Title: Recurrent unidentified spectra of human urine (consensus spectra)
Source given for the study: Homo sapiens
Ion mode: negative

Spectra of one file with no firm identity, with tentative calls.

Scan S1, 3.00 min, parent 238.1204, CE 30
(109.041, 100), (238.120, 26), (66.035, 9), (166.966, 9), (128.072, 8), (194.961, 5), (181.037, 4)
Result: Best ion formula, uncertain: C11H16N3O3-. Confidence 0.69.
Possible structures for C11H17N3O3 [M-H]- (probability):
- NC(CCCCNC(=O)c1ccc[nH]1)C(=O)O (in silico): 0.10
- none of these: 0.90
Assigned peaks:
- m/z 66.035 C4H4N-
- m/z 109.041 C5H5N2O-
- m/z 128.072 C6H10NO2-
- m/z 238.120 C11H16N3O3- (precursor)

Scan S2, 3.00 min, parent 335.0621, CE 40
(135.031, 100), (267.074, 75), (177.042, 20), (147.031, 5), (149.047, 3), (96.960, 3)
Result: Ranked ion formulas (unconfirmed): C12H15O11- (85% of fragment height). Top candidate: [M-H]- of C12H16O11. Under C12H15O11-: fragments: 177.042 C6H9O6-, 147.031 C5H7O5-, 135.031 C4H7O5-.

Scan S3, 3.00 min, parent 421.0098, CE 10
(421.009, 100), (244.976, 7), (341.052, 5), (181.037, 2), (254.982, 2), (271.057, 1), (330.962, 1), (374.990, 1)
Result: Neutral losses: SO3 to 341.052, C6H8O6 to 244.976.

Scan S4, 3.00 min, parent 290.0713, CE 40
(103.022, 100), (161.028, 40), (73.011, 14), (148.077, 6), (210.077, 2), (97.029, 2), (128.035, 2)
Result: Ion C11H16NO6S-, likely [M-H]- of C11H17NO6S; structure open. Likely class: Carboxylic acids and derivatives. Confidence 0.86.
Assigned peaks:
- m/z 73.011 C3H5S-
- m/z 103.022 C4H7OS-
- m/z 148.077 C9H10NO-
- m/z 161.028 C6H9O3S-

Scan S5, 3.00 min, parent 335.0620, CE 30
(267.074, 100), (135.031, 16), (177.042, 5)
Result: Ranked ion formulas (unconfirmed): C12H15O11- (83% of fragment height). Top candidate: [M-H]- of C12H16O11. Under C12H15O11-: peaks explained: 177.042 C6H9O6-, 135.031 C4H7O5-.

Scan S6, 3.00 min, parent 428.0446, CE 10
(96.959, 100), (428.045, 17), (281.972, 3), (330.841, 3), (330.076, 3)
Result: Likely inorganic or metal-containing ion. Confidence 0.80.

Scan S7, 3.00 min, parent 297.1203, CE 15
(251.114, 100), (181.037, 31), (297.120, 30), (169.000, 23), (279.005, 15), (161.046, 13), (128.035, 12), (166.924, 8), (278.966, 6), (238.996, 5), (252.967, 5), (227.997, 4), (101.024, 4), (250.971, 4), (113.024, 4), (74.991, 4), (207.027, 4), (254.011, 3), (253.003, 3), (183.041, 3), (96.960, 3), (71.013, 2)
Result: Composition C11H21O9-; not identified further. A better scan would help confirm this. Confidence 0.97.
Assigned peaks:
- m/z 101.024 C4H5O3-
- m/z 161.046 C6H9O5-
- m/z 169.000 C3H5O8-
- m/z 181.037 C5H9O7-
- m/z 251.114 C10H19O7- (CH2O2 lost)
- m/z 297.120 C11H21O9- (precursor)

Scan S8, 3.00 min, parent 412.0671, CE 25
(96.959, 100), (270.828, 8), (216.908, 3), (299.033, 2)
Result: Ranked ion formulas (unconfirmed): C24H14NO4S- (71% of fragment height).
